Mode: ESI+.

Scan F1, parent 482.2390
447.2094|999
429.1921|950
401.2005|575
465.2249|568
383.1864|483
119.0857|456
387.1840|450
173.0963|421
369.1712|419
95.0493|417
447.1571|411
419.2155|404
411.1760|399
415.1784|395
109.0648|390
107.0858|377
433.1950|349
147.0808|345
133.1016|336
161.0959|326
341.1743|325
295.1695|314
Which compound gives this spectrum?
Ion formula C24H36NO9+; adduct and structure open. It comes off at 6.5 min.
Fragment ions: 95.0493 C6H7O+; 107.0858 C8H11+; 109.0648 C7H9O+; 119.0857 C9H11+; 133.1016 C10H13+; 147.0808 C10H11O+; 161.0959 C11H13O+; 173.0963 C12H13O+; 341.1743 C21H25O4+; 369.1712 C22H25O5+; 383.1864 C23H27O5+ (loss of CH9NO4); 419.2155 C19H33NO9+•; 429.1921 C24H29O7+ (loss of 2 H2O + NH3)

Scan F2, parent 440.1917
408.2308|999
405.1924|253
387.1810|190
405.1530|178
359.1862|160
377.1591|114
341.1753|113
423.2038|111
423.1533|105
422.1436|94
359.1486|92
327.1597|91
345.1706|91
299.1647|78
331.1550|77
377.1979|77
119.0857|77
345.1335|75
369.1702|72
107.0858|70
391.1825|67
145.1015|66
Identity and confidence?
Likely formula C21H26O9 ([M+NH4]+, ion C21H30NO9+). Some main peaks are unassigned, so the spectrum may be mixed. It comes off at 6.4 min.

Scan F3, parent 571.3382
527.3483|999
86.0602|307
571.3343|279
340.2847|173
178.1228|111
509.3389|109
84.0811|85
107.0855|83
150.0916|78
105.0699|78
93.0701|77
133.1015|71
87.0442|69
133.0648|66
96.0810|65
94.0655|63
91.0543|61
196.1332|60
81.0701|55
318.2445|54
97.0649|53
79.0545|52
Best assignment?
Likely formula C32H46N2O7 ([M+H]+, ion C32H47N2O7+). It comes off at 6.4 min.
Fragment ions: 79.0545 C6H7+; 81.0701 C6H9+; 84.0811 C5H10N+; 86.0602 C4H8NO+; 87.0442 C4H7O2+; 91.0543 C7H7+; 93.0701 C7H9+; 94.0655 C6H8N+; 96.0810 C6H10N+; 97.0649 C6H9O+; 105.0699 C8H9+; 107.0855 C8H11+; 133.0648 C9H9O+; 133.1015 C10H13+; 150.0916 C9H12NO+; 178.1228 C11H16NO+; 196.1332 C11H18NO2+; 340.2847 C20H38NO3+; 509.3389 C31H45N2O4+ (loss of CH2O3); 527.3483 C31H47N2O5+ (loss of CO2); 571.3343 C32H47N2O7+ precursor

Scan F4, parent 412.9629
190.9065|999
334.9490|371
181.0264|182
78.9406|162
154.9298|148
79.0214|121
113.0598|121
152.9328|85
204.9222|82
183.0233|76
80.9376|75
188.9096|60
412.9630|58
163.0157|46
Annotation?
Likely inorganic or metal-containing ion. It comes off at 6.4 min.

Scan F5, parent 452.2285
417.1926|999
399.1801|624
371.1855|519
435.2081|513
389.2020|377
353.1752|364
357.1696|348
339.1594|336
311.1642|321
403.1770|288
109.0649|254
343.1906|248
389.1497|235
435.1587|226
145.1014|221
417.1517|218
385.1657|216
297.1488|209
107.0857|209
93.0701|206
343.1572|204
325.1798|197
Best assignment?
Likely formula C23H30O8 ([M+NH4]+, ion C23H34NO8+). It comes off at 6.7 min.
Fragment ions: 93.0701 C7H9+; 107.0857 C8H11+; 109.0649 C7H9O+; 145.1014 C11H13+; 311.1642 C20H23O3+; 325.1798 C21H25O3+; 339.1594 C21H23O4+; 343.1906 C21H27O4+; 353.1752 C22H25O4+ (loss of CH9NO4); 357.1696 C21H25O5+ (loss of C2H9NO3); 371.1855 C22H27O5+ (loss of CH7NO3); 385.1657 C22H25O6+ (loss of CH9NO2); 399.1801 C23H27O6+ (loss of 2 H2O + NH3)

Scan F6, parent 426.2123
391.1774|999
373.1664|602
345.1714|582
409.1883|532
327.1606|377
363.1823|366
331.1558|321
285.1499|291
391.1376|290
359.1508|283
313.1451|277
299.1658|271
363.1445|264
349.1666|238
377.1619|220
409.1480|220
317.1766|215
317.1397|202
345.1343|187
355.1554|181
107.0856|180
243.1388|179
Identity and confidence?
Likely formula C21H28O8 ([M+NH4]+, ion C21H32NO8+). It comes off at 6.1 min.

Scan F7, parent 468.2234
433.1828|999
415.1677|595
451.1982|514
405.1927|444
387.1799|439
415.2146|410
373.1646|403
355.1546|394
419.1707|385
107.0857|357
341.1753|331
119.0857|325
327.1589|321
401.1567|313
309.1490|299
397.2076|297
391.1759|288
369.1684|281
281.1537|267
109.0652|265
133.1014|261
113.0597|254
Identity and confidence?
Likely formula C23H30O9 ([M+NH4]+, ion C23H34NO9+). It comes off at 6.7 min.
Fragment ions: 107.0857 C8H11+; 109.0652 C7H9O+; 113.0597 C6H9O2+; 119.0857 C9H11+; 133.1014 C10H13+; 309.1490 C20H21O3+; 327.1589 C20H23O4+; 341.1753 C21H25O4+; 355.1546 C21H23O5+; 373.1646 C21H25O6+ (loss of C2H9NO3); 387.1799 C22H27O6+ (loss of CH7NO3); 391.1759 C21H27O7+ (loss of C2H7NO2); 419.1707 C22H27O8+ (loss of CH7NO)

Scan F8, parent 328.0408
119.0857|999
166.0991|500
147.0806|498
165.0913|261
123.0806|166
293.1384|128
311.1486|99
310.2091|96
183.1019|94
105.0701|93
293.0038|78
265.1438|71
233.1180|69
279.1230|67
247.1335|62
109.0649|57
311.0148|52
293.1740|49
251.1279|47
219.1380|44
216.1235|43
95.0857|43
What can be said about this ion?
Small ions: 123.0806 C8H11O+, 119.0857 C9H11+, 109.0649 C7H9O+, 105.0701 C8H9+. Ranked ion formulas (unconfirmed): C14H15ClNO4S+ 0.39. It comes off at 6.8 min.

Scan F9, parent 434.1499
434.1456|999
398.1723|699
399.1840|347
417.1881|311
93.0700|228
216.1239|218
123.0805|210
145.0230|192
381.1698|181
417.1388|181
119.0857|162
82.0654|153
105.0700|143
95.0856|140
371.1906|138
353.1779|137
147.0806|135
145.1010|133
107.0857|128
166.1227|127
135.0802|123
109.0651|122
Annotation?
Losses from the precursor: HCl to 398.1723. Small ions: 166.1227 C10H16NO+, 145.1010 C11H13+, 135.0802 C9H11O+, 123.0805 C8H11O+, 119.0857 C9H11+, 109.0651 C7H9O+, 107.0857 C8H11+, 105.0700 C8H9+, 95.0856 C7H11+, 93.0700 C7H9+, 82.0654 C5H8N+. It comes off at 6.4 min.

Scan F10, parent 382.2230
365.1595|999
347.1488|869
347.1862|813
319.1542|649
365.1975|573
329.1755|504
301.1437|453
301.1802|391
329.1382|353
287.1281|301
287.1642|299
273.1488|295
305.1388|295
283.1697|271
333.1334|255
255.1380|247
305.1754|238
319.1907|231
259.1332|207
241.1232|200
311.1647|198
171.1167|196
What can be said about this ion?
Likely formula C20H28O6 ([M+NH4]+, ion C20H32NO6+). It comes off at 6.6 min.
Fragment ions: 171.1167 C13H15+; 255.1380 C17H19O2+; 273.1488 C17H21O3+; 283.1697 C19H23O2+ (loss of CH9NO4); 287.1281 C17H19O4+ (loss of C3H13NO2); 287.1642 C18H23O3+ (loss of C2H9NO3); 301.1437 C18H21O4+ (loss of C2H11NO2); 301.1802 C19H25O3+ (loss of CH7NO3); 305.1388 C17H21O5+ (loss of C3H11NO); 305.1754 C18H25O4+ (loss of C2H7NO2); 311.1647 C20H23O3+ (loss of H9NO3); 319.1542 C18H23O5+ (loss of C2H9NO); 319.1907 C19H27O4+ (loss of CH5NO2); 329.1755 C20H25O4+ (loss of 2 H2O + NH3); 347.1862 C20H27O5+ (loss of H2O + NH3)

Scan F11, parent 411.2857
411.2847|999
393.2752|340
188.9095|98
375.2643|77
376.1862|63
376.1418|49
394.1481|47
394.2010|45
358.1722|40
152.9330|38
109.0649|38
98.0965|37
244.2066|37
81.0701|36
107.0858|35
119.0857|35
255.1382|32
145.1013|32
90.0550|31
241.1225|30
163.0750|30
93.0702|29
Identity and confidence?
Likely formula C22H38N2O5 ([M+H]+, ion C22H39N2O5+). It comes off at 6.2 min.
Fragment ions: 81.0701 C6H9+; 90.0550 C3H8NO2+; 93.0702 C7H9+; 98.0965 C6H12N+; 107.0858 C8H11+; 109.0649 C7H9O+; 119.0857 C9H11+; 145.1013 C11H13+; 163.0750 C10H11O2+; 244.2066 C17H26N+; 375.2643 C22H35N2O3+ (loss of 2 H2O); 393.2752 C22H37N2O4+ (loss of H2O); 411.2847 C22H39N2O5+ precursor

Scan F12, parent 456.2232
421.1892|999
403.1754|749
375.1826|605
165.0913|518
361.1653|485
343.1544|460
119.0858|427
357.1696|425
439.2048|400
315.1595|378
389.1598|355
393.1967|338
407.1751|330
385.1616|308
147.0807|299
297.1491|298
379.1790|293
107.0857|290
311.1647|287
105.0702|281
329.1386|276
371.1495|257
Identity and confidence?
Likely formula C22H30O9 ([M+NH4]+, ion C22H34NO9+). It comes off at 6.4 min.
Fragment ions: 105.0702 C8H9+; 107.0857 C8H11+; 119.0858 C9H11+; 147.0807 C10H11O+; 165.0913 C10H13O2+; 297.1491 C19H21O3+; 311.1647 C20H23O3+; 315.1595 C19H23O4+; 329.1386 C19H21O5+; 343.1544 C20H23O5+; 357.1696 C21H25O5+ (loss of CH9NO4); 361.1653 C20H25O6+ (loss of C2H9NO3); 371.1495 C21H23O6+ (loss of CH11NO3); 389.1598 C21H25O7+ (loss of CH9NO2); 403.1754 C22H27O7+ (loss of 2 H2O + NH3)

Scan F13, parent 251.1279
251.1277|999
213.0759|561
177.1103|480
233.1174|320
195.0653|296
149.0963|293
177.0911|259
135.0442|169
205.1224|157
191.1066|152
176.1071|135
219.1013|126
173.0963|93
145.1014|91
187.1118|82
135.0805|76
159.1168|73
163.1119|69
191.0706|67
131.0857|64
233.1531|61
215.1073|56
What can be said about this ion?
Likely formula C14H18O4 ([M+H]+, ion C14H19O4+). It comes off at 6.1 min.
Fragment ions: 131.0857 C10H11+; 135.0442 C8H7O2+; 135.0805 C9H11O+; 145.1014 C11H13+; 149.0963 C10H13O+; 159.1168 C12H15+ (loss of C2H4O4); 163.1119 C11H15O+ (loss of C3H4O3); 173.0963 C12H13O+ (loss of C2H6O3); 177.0911 C11H13O2+ (loss of C3H6O2); 187.1118 C13H15O+ (loss of CH2O2 + H2O); 191.0706 C11H11O3+ (loss of C3H8O); 191.1066 C12H15O2+ (loss of C2H4O2); 195.0653 C10H11O4+ (loss of C4H8); 205.1224 C13H17O2+ (loss of CH2O2); 215.1073 C14H15O2+ (loss of 2 H2O); 219.1013 C13H15O3+ (loss of CH4O); 233.1174 C14H17O3+ (loss of H2O); 251.1277 C14H19O4+ precursor

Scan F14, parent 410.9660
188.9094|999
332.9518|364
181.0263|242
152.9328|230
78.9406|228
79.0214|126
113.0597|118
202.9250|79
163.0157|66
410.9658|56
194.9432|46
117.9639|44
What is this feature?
Likely inorganic or metal-containing ion. It comes off at 6.4 min.

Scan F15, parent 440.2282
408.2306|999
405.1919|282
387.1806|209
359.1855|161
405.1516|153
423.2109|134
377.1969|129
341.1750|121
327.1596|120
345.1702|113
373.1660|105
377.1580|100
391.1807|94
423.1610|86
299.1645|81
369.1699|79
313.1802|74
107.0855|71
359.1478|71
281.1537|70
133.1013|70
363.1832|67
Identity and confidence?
Likely formula C22H30O8 ([M+NH4]+, ion C22H34NO8+). It comes off at 6.7 min.

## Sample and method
Source given for the study: Ocean Environmental Samples
Mass spectrometer: Q Exactive
Method: Q Exactive LC-MS
Title: 220420 PlumesBlooms EnvMetabOrbi
Tags: Ocean
Accession: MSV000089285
